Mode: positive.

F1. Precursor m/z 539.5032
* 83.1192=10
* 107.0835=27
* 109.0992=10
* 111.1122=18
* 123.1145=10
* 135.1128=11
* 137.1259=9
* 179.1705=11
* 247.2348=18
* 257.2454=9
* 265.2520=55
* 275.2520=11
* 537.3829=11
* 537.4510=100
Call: Best ion formula, uncertain: C34H67O4+. Some main peaks are unassigned, so the spectrum may be mixed. Observed at 693 s.

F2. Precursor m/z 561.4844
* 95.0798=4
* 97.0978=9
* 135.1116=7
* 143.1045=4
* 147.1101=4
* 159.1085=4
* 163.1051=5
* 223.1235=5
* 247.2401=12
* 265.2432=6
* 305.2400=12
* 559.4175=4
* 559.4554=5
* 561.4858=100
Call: Best ion formula, uncertain: C34H66NaO4+. Another ion of the same compound would help confirm this. Observed at 694 s.

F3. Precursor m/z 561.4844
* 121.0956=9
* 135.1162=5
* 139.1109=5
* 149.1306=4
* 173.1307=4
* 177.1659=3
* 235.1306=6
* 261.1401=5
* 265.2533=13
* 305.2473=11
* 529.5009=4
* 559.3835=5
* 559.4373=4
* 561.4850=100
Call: Best ion formula, uncertain: C34H66NaO4+. Another ion of the same compound would help confirm this. Observed at 695 s.

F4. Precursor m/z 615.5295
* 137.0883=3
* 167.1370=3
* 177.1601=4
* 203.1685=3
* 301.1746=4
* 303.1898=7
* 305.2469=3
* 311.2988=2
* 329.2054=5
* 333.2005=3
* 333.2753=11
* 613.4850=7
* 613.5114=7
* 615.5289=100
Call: Best ion formula, uncertain: C38H72NaO4+. Another ion of the same compound would help confirm this. Observed at 701 s.

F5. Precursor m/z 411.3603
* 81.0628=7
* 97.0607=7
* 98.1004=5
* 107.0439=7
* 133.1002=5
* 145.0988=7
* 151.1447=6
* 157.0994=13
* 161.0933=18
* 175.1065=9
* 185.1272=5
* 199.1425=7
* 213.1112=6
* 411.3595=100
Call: Best ion formula, uncertain: C29H47O+. This scan alone may not settle the call. Observed at 704 s.

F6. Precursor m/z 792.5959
* 115.0697=5
* 157.1189=5
* 179.1102=6
* 193.1233=6
* 233.0167=7 [C7H7NO8+•]
* 249.1063=12
* 267.1607=6 [C18H21NO+•]
* 309.2763=13
* 481.3931=5
* 511.3048=7
* 557.4622=6
* 558.4245=10 [C33H59NaO5+•]
* 726.5177=9
* 792.5969=100 [precursor]
Call: Likely the lipid HexCer 38:2;O3 (C44H83NO9, [M+Na]+). Another ion of the same compound would help confirm this. Confidence 0.71. Observed at 707 s.

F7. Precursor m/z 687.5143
* 115.0719=10
* 149.1285=9
* 151.1003=10
* 223.0948=10 [C12H15O4+]
* 401.2278=47 [C22H34NaO5+]
* 403.2430=100 [C22H36NaO5+]
* 404.2471=15
* 405.2475=11
* 443.3490=10
* 615.5433=9
* 683.5312=13
* 684.5438=14
* 685.5031=59
* 687.5135=79 [precursor]
Call: Best ion formula, uncertain: C40H72NaO7+. Another ion of the same compound would help confirm this. Confidence 0.55. Observed at 707 s.

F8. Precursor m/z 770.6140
* 121.0946=12
* 262.2509=100 [C18H32N+]
* 280.2694=14
* 328.3178=18
* 513.3464=12
* 560.5363=21 [C37H70NO2+]
* 572.5385=35 [C38H70NO2+]
* 574.5526=20 [C38H72NO2+]
* 590.5535=32
* 591.5452=14 [C42H71O+]
* 705.6185=14
* 752.6070=16
* 767.5659=22
* 768.5884=17
Call: Likely the lipid HexCer 38:2;O3 (C44H83NO9, [M+H]+). Confidence 0.75. Observed at 708 s.

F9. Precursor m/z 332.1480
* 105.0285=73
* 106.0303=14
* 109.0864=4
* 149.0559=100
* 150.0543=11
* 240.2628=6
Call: Best ion formula, uncertain: C18H22NO5+. Some main peaks are unassigned, so the spectrum may be mixed. Observed at 709 s.

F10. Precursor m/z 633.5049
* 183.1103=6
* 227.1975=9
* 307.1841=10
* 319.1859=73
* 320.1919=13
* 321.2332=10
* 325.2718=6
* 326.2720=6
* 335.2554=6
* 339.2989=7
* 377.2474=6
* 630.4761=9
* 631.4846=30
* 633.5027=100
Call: Best ion formula, uncertain: C37H70NaO6+. This spectrum alone may not be enough to confirm it. Observed at 711 s.

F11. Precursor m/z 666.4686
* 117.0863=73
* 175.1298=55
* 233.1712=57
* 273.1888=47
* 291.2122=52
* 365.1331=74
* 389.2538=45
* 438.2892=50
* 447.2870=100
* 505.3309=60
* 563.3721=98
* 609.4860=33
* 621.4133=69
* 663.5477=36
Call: Mass differences fit C2H7N to 621.4133. No confident formula. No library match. Observed at 716 s.

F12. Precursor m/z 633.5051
* 227.1980=7
* 283.2637=19 [C18H35O2+]
* 313.2725=10 [C19H37O3+]
* 314.2748=5
* 319.1862=100 [C17H28NaO4+]
* 320.1928=14
* 321.2398=31
* 322.2429=11
* 339.2835=5
* 377.2613=5
* 379.2566=4
* 631.4919=18
* 633.5028=69 [precursor]
Call: Best ion formula, uncertain: C37H70NaO6+. Observed at 717 s.

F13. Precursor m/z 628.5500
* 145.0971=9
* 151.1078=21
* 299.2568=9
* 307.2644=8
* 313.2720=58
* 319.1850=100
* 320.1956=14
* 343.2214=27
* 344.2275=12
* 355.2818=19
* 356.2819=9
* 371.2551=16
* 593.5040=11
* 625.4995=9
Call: The ion is C37H74NO6+. Some main peaks are unassigned, so the spectrum may be mixed. Observed at 718 s.

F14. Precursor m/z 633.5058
* 283.2603=17
* 313.2730=14 [C19H37O3+]
* 314.2760=5
* 319.1859=77 [C17H28NaO4+]
* 319.2387=3
* 320.1899=16
* 321.2386=38 [C18H34NaO3+]
* 322.2412=8
* 325.2735=3 [C20H37O3+]
* 339.2880=5 [C21H39O3+]
* 340.2942=3
* 377.2671=7 [C21H38NaO4+]
* 631.4896=16
* 633.5063=100 [precursor]
Call: Best ion formula, uncertain: C37H70NaO6+. Observed at 719 s.

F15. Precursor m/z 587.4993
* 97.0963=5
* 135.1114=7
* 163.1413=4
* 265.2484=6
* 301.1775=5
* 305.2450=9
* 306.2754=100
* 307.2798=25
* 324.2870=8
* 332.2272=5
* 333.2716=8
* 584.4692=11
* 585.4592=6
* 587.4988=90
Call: The ion is C36H68NaO4+. This scan alone may not settle the call. Some main peaks are unassigned, so the spectrum may be mixed. Observed at 720 s.

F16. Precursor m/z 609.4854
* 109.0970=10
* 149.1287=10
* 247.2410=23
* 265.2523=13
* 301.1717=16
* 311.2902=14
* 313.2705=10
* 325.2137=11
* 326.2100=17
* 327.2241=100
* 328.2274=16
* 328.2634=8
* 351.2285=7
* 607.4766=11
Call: The ion is C40H65O4+. Observed at 720 s.

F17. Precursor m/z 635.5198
* 283.2616=5 [C18H35O2+]
* 313.2713=8 [C19H37O3+]
* 314.2744=3
* 315.2798=2
* 320.1867=2
* 321.2382=5 [C18H34NaO3+]
* 323.2545=11 [C18H36NaO3+]
* 324.2605=2
* 335.2549=2 [C19H36NaO3+]
* 339.2832=3
* 379.2696=5
* 632.4945=2
* 633.5071=10
* 635.5199=100 [precursor]
Call: Best ion formula, uncertain: C37H72NaO6+. Observed at 723 s.

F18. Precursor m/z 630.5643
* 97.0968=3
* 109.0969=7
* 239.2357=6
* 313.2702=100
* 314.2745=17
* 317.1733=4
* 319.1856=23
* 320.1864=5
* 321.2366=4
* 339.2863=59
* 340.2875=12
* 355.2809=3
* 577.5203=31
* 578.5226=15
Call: The ion is C37H76NO6+. Some main peaks are unassigned, so the spectrum may be mixed. Observed at 723 s.

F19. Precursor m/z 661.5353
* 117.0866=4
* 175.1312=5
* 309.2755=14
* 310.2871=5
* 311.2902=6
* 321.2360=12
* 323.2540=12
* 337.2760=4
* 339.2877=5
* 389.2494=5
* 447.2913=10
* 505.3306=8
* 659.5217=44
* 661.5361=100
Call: Best ion formula, uncertain: C39H74NaO6+. Observed at 723 s.

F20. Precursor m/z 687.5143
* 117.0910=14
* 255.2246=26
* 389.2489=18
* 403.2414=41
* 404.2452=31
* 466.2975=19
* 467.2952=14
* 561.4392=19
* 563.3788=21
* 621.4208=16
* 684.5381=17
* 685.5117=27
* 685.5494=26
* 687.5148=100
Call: Fragments with one fitting formula: 117.0910 C6H13O2+. No confident formula. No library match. Observed at 733 s.

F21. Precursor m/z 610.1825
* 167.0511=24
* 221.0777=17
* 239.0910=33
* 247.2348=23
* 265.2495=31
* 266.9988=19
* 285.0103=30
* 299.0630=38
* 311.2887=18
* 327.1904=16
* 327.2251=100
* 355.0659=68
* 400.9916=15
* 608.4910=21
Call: Likely siloxane background ion. This scan alone may not settle the call. Confidence 0.93. Observed at 734 s.

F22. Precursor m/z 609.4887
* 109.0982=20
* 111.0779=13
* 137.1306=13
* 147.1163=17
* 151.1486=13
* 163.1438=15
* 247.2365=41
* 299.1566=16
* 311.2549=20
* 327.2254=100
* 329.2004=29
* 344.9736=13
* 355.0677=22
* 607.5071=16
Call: Fragments with one fitting formula: 163.1438 C7H19N2O2+, 147.1163 C11H15+. No confident formula. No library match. Observed at 740 s.

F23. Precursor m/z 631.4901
* 105.0663=8
* 109.0991=15
* 263.2349=17
* 281.2458=6 [C18H33O2+]
* 317.1697=10
* 319.1864=46 [C17H28NaO4+]
* 337.2723=100 [C21H37O3+]
* 339.2893=7 [C21H39O3+]
* 345.2406=14
* 347.2214=23 [C21H31O4+]
* 348.2130=13
* 599.5014=12
* 629.5036=13
* 631.4830=22 [precursor]
Call: Best ion formula, uncertain: C37H68NaO6+. Another ion of the same compound would help confirm this. Confidence 0.70. Observed at 750 s.

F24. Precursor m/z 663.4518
* 179.1786=10 [C13H23+]
* 216.1467=10
* 311.2987=9
* 319.2233=9
* 325.1937=12 [C25H25+]
* 365.1383=15
* 383.1368=9
* 495.2624=80 [C30H40O4P+]
* 496.2612=34
* 551.3259=80 [C34H48O4P+]
* 552.3286=22
* 607.3891=35 [C38H56O4P+ (loss of C4H8)]
* 608.3905=17
* 661.5327=100
Call: The ion is C42H64O4P+. This scan alone may not settle the call. Confidence 0.97. Observed at 752 s.

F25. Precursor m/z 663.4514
* 311.2899=4
* 365.1315=7
* 383.1512=6
* 439.2039=24 [C26H32O4P+]
* 440.2053=8
* 495.2625=100 [C30H40O4P+]
* 496.2726=32 [C30H41O4P+•]
* 497.2688=6
* 551.3278=59 [C34H48O4P+]
* 552.3269=15
* 607.3914=29 [C38H56O4P+ (loss of C4H8)]
* 608.3910=12
* 661.5421=18
* 663.4494=8 [precursor]
Call: Likely Tris(2,4-di-tert-butylphenyl)phosphate, CC(C)(C)c1ccc(OP(=O)(Oc2ccc(C(C)(C)C)cc2C(C)(C)C)Oc2ccc(C(C)(C)C)cc2C(C)(C)C)c(C(C)(C)C)c1 (C42H63O4P, [M+H]+). Class: Organic phosphoric acids and derivatives. Confidence 0.81. Observed at 753 s.
Candidates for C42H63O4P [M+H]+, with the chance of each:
  Tris(2,4-di-tert-butylphenyl)phosphate, CC(C)(C)c1ccc(OP(=O)(Oc2ccc(C(C)(C)C)cc2C(C)(C)C)Oc2ccc(C(C)(C)C)cc2C(C)(C)C)c(C(C)(C)C)c1 81%
  none of these 19%

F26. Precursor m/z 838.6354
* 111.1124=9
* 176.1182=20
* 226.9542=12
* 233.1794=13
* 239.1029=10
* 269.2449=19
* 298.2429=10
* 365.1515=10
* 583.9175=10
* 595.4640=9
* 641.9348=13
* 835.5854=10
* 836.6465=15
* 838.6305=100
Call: Best ion formula, uncertain: C46H89NNaO10+. Another ion of the same compound would help confirm this. Observed at 755 s.

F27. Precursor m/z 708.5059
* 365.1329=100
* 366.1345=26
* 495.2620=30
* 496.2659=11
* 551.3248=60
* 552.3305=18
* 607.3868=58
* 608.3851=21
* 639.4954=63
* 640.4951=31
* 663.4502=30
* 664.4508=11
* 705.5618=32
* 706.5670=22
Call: Mass differences fit C2H7N to 663.4502. Formula candidates: C37H76NO7P2+ (score 0.18, explains 78%). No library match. Observed at 756 s.

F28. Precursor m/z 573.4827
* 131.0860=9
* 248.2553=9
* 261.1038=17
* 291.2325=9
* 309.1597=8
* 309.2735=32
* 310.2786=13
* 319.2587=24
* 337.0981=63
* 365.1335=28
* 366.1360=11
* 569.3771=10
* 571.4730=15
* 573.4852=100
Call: Fragments with one fitting formula: 131.0860 C10H11+. No confident formula. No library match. Observed at 761 s.

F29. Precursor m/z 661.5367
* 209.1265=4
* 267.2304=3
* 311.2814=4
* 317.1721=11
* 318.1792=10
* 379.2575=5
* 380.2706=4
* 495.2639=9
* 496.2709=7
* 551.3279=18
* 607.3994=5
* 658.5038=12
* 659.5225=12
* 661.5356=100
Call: Best ion formula, uncertain: C39H74NaO6+. This spectrum alone may not be enough to confirm it. Observed at 764 s.

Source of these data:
Species: Homo sapiens
Instrument: maXis
Study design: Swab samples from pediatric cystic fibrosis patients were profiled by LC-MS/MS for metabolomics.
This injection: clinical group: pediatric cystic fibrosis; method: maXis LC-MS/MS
Dataset: Pediatric CF samples
